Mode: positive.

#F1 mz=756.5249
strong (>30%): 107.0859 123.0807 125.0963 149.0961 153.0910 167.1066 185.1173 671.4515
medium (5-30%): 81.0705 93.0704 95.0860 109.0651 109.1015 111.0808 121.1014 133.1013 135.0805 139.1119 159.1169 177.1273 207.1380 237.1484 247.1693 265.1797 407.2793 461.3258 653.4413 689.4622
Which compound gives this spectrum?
C41H74NO11+; most likely C41H70O11 as [M+NH4]+. No structure assigned. (p = 1.00). Observed at 883 s.
Chance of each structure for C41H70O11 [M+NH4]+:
0.08 COC1CC(CC2CCC(C)C(C(C)C(=O)O)O2)OC2(OC(C)(C3CCC(C)(C4OC(C5OC(CO)(OC)C(C)CC5C)CC4C)O3)CC2C)C1C
0.04 COCC1(O)OC(C2CC(C)C(C3(C)CCC(C4(C)CC(C)C5(OC(CC6CCC(C)C(C(C)C(=O)O)O6)CC(OC)C5C)O4)O3)O2)C(C)CC1C
0.04 COC(=O)C(C)C1OC(CC2CC(OC)C(C)C3(O2)OC(C)(C2CCC(C)(C4OC(C5OC(O)(CO)C(C)CC5C)CC4C)O2)CC3C)CCC1C (in silico)
0.04 COC1CC(CC(O)CCC(C)C=C(C)C(=O)O)OC2(OC(C)(C3CCC(C)(C4OC(C5OC(OC)(OC)C(C)CC5C)CC4C)O3)CC2C)C1C
0.80 other
Peak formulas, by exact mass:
81.0705 = C6H9+
93.0704 = C7H9+
95.0860 = C7H11+
107.0859 = C8H11+
109.0651 = C7H9O+
109.1015 = C8H13+
111.0808 = C7H11O+
121.1014 = C9H13+
123.0807 = C8H11O+
125.0963 = C8H13O+
133.1013 = C10H13+
135.0805 = C9H11O+
139.1119 = C9H15O+
149.0961 = C10H13O+
153.0910 = C9H13O2+
159.1169 = C12H15+
167.1066 = C10H15O2+
177.1273 = C12H17O+
185.1173 = C10H17O3+
207.1380 = C13H19O2+
237.1484 = C14H21O3+
247.1693 = C16H23O2+
265.1797 = C16H25O3+
407.2793 = C24H39O5+
461.3258 = C28H45O5+
653.4413 = C40H61O7+
671.4515 = C40H63O8+ (CH11NO3 lost)
689.4622 = C40H65O9+ (CH9NO2 lost)

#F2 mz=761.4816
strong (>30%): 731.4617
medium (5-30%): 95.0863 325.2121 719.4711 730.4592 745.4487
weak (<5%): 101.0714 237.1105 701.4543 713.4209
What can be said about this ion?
Ion formula C41H70NaO11+; adduct and structure open. This scan alone may not settle the call. Observed at 842 s.

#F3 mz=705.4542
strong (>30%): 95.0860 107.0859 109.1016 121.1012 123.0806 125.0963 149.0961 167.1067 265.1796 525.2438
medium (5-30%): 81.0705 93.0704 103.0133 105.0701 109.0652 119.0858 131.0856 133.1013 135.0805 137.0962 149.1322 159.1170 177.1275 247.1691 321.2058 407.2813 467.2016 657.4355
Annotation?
Best ion formula, uncertain: C40H65O10+. (p = 0.61). Observed at 823 s.
Peak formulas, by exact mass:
81.0705 = C6H9+
93.0704 = C7H9+
95.0860 = C7H11+
105.0701 = C8H9+
107.0859 = C8H11+
109.0652 = C7H9O+
109.1016 = C8H13+
119.0858 = C9H11+
121.1012 = C9H13+
123.0806 = C8H11O+
125.0963 = C8H13O+
131.0856 = C10H11+
133.1013 = C10H13+
135.0805 = C9H11O+
137.0962 = C9H13O+
149.0961 = C10H13O+
149.1322 = C11H17+
159.1170 = C12H15+
167.1067 = C10H15O2+
177.1275 = C12H17O+
247.1691 = C16H23O2+
265.1796 = C16H25O3+
321.2058 = C19H29O4+
657.4355 = C39H61O8+ (CH4O2 lost)

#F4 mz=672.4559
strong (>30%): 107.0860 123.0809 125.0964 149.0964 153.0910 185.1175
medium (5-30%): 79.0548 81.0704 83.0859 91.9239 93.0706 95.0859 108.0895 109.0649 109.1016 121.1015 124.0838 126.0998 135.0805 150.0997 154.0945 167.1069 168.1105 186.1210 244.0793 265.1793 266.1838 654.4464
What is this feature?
Candidate ion formulas, none certain: C34H68NNaO8P+, score 0.39. Mass differences fit H2O to 654.4464. By mass alone: 167.1069 C10H15O2+, 149.0964 C10H13O+, 135.0805 C9H11O+, 125.0964 C8H13O+, 123.0809 C8H11O+, 121.1015 C9H13+, 109.1016 C8H13+, 109.0649 C7H9O+, 107.0860 C8H11+, 95.0859 C7H11+, 83.0859 C6H11+, 81.0704 C6H9+, 79.0548 C6H7+. Observed at 883 s.

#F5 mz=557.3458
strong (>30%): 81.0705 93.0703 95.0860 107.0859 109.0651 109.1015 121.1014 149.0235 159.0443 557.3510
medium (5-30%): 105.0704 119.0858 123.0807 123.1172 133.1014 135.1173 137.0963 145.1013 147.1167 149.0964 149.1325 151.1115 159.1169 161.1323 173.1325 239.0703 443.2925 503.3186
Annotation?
Best ion formula, uncertain: C31H50NaO7+. Another ion of the same compound would help confirm this. (p = 0.69). Observed at 867 s.
Peak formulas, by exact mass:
81.0705 = C6H9+
93.0703 = C7H9+
95.0860 = C7H11+
105.0704 = C8H9+
107.0859 = C8H11+
109.0651 = C7H9O+
109.1015 = C8H13+
119.0858 = C9H11+
121.1014 = C9H13+
123.0807 = C8H11O+
123.1172 = C9H15+
133.1014 = C10H13+
135.1173 = C10H15+
137.0963 = C9H13O+
145.1013 = C11H13+
147.1167 = C11H15+
149.0235 = C8H5O3+
149.0964 = C10H13O+
149.1325 = C11H17+
151.1115 = C10H15O+
159.0443 = C10H7O2+
159.1169 = C12H15+
161.1323 = C12H17+
173.1325 = C13H17+
239.0703 = C15H11O3+
557.3510 = C31H50NaO7+ (precursor)

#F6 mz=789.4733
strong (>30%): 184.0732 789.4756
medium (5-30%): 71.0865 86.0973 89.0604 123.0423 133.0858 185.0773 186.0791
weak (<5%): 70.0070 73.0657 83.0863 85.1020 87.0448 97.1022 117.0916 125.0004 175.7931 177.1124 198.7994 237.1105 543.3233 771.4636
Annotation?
Mass differences fit H2O to 771.4636. By mass alone: 133.0858 C6H13O3+, 117.0916 C6H13O2+. Often a marker: 133.0858 (polyethylene glycol unit); isomers are possible. Observed at 849 s.

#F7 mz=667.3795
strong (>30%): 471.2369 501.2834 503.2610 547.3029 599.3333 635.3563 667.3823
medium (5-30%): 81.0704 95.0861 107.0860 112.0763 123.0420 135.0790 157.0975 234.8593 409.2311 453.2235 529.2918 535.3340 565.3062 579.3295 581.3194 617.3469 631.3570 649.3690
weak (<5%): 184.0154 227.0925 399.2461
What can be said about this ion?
Mass differences fit H2O to 649.3690. By mass alone: 157.0975 C7H13N2O2+, 112.0763 C6H10NO+, 107.0860 C8H11+, 95.0861 C7H11+, 81.0704 C6H9+. Observed at 861 s.

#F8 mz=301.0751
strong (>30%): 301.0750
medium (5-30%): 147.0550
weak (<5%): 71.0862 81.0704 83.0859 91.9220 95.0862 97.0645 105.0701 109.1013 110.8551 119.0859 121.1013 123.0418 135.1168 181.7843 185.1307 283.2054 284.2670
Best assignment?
Best ion formula, uncertain: C14H13N4O2S+. This scan alone may not settle the call. Observed at 824 s.

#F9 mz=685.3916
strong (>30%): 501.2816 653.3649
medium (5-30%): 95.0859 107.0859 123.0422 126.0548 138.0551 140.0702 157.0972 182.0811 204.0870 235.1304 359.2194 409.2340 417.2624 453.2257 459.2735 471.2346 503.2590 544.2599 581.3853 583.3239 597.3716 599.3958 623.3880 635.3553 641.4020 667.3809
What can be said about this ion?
Mass differences fit CO2 to 641.4020. By mass alone: 157.0972 C7H13N2O2+, 138.0551 C7H8NO2+, 126.0548 C6H8NO2+, 107.0859 C8H11+, 95.0859 C7H11+. Observed at 865 s.

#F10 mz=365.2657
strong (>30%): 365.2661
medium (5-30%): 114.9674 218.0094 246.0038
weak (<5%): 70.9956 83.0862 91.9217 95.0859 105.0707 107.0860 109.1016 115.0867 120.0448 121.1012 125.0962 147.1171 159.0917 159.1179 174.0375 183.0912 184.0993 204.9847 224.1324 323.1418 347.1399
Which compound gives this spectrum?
Ion formula C20H38NaO4+; adduct and structure open. Another ion of the same compound would help confirm this. Observed at 820 s.

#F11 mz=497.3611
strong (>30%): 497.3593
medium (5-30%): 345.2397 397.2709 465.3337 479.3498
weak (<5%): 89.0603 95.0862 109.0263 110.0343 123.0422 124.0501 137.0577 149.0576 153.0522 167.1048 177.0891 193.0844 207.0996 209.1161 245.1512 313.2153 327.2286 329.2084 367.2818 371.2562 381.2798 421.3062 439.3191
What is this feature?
Candidate ion formulas, none certain: C25H54O7P+, score 0.28; C30H50NaO4+, score 0.19. By mass alone: 89.0603 C4H9O2+. Observed at 848 s.

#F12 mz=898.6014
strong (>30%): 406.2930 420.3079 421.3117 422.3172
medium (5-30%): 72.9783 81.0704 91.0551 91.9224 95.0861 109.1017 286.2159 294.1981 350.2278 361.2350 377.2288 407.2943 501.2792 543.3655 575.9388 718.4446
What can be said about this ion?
By mass alone: 109.1017 C8H13+, 95.0861 C7H11+, 81.0704 C6H9+. Observed at 837 s.

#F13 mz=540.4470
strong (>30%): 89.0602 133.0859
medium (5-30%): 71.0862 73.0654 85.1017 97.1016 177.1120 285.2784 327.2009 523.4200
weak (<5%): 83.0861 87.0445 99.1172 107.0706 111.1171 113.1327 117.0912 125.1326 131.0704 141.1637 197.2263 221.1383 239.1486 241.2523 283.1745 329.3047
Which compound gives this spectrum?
[M+NH4]+ of C28H58O8; a weak lead is CCCCCCCCCCCCCCOCCOCCOCCOCCOCCOCCOCCO or something close to it. Class: Organooxygen compounds. (p = 0.53). Observed at 855 s.
Chance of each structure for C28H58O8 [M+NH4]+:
0.53 CCCCCCCCCCCCCCOCCOCCOCCOCCOCCOCCOCCO
0.47 other
Peak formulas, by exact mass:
71.0862 = C5H11+
73.0654 = C4H9O+
85.1017 = C6H13+
87.0445 = C4H7O2+
97.1016 = C7H13+
117.0912 = C6H13O2+
285.2784 = C18H37O2+
523.4200 = C28H59O8+ (NH3 lost)

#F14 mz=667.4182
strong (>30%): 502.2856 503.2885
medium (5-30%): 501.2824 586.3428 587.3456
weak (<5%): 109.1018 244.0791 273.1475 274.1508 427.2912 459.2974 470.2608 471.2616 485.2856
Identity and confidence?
Best ion formula, uncertain: C38H60NaO8+. This scan alone may not settle the call. Much of the strong signal is not assigned to this ion. Observed at 841 s.

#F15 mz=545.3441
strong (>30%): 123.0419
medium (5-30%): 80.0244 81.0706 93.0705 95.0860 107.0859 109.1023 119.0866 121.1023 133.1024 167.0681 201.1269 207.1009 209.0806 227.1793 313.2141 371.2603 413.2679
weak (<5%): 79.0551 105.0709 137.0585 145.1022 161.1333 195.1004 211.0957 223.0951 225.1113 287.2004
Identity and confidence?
By mass alone: 107.0859 C8H11+, 95.0860 C7H11+, 93.0705 C7H9+, 80.0244 C3H2N3+. Observed at 847 s.

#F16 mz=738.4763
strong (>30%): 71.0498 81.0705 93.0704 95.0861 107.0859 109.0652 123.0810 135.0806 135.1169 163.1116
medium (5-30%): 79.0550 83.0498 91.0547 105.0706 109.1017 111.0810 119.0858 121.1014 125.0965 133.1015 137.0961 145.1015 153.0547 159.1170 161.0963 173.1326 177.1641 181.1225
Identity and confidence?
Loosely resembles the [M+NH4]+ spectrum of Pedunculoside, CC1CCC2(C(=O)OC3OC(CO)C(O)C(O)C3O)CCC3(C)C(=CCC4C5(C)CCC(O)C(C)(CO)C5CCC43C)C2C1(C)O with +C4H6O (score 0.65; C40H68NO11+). By mass alone: 173.1326 C13H17+, 163.1116 C11H15O+, 159.1170 C12H15+, 153.0547 C8H9O3+, 145.1015 C11H13+, 137.0961 C9H13O+, 135.1169 C10H15+, 135.0806 C9H11O+, 133.1015 C10H13+, 125.0965 C8H13O+, 123.0810 C8H11O+, 121.1014 C9H13+, 119.0858 C9H11+, 111.0810 C7H11O+, 109.1017 C8H13+, 109.0652 C7H9O+, 107.0859 C8H11+, 95.0861 C7H11+, 93.0704 C7H9+, 91.0547 C7H7+, 83.0498 C5H7O+, 81.0705 C6H9+. Often a marker: 91.0547 (benzyl or tropylium); isomers are possible. Observed at 877 s.

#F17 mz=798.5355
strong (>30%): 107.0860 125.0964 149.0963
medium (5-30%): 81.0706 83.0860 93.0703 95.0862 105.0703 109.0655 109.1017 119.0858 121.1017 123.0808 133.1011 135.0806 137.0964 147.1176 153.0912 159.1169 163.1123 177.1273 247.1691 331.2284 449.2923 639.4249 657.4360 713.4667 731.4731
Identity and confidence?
[M+NH4]+ of C43H72O12; a weak lead is CCC(=O)OC1(CO)OC(C2CC(C)C(C3(C)CCC(C4(C)CC(C)C5(OC(CC6CCC(C)C(C(C)C(=O)O)O6)CC(OC)C5C)O4)O3)O2)C(C)CC1C or something close to it. (p = 0.51). Observed at 880 s.
Peak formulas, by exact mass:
81.0706 = C6H9+
83.0860 = C6H11+
93.0703 = C7H9+
95.0862 = C7H11+
105.0703 = C8H9+
107.0860 = C8H11+
109.0655 = C7H9O+
109.1017 = C8H13+
119.0858 = C9H11+
121.1017 = C9H13+
123.0808 = C8H11O+
125.0964 = C8H13O+
133.1011 = C10H13+
135.0806 = C9H11O+
137.0964 = C9H13O+
147.1176 = C11H15+
149.0963 = C10H13O+
153.0912 = C9H13O2+
159.1169 = C12H15+
163.1123 = C11H15O+
177.1273 = C12H17O+
247.1691 = C16H23O2+
731.4731 = C42H67O10+ (CH9NO2 lost)

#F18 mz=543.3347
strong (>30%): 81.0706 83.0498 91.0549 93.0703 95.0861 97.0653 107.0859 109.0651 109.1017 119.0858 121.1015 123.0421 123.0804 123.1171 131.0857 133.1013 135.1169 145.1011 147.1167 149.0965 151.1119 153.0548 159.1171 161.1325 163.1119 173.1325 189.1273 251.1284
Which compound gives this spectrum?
Candidate ion formulas, none certain: C29H51O7S+, score 0.46; C31H48N2O4P+, score 0.09. By mass alone: 173.1325 C13H17+, 163.1119 C11H15O+, 161.1325 C12H17+, 159.1171 C12H15+, 153.0548 C8H9O3+, 151.1119 C10H15O+, 149.0965 C10H13O+, 147.1167 C11H15+, 145.1011 C11H13+, 135.1169 C10H15+, 133.1013 C10H13+, 131.0857 C10H11+, 123.1171 C9H15+, 123.0804 C8H11O+, 121.1015 C9H13+, 119.0858 C9H11+, 109.1017 C8H13+, 109.0651 C7H9O+, 107.0859 C8H11+, 97.0653 C6H9O+, 95.0861 C7H11+, 93.0703 C7H9+. Observed at 838 s.

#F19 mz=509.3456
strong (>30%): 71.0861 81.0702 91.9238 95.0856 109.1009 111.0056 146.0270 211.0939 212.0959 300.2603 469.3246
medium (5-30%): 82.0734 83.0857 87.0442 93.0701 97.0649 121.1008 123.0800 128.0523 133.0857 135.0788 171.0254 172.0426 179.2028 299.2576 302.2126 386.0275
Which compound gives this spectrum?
By mass alone: 133.0857 C6H13O3+, 109.1009 C8H13+, 97.0649 C6H9O+, 95.0856 C7H11+, 93.0701 C7H9+, 87.0442 C4H7O2+, 83.0857 C6H11+, 81.0702 C6H9+, 71.0861 C5H11+. Often a marker: 133.0857 (polyethylene glycol unit); isomers are possible. Observed at 836 s.

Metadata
Organism: Streptomyces scabies
Instrument: Q Exactive
Study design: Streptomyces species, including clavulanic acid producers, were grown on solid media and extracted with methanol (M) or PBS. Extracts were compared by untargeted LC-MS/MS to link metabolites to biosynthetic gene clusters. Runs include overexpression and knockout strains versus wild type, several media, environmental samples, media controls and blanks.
Sample metadata: extract: methanol; medium: YMS; genotype: wild type
Study: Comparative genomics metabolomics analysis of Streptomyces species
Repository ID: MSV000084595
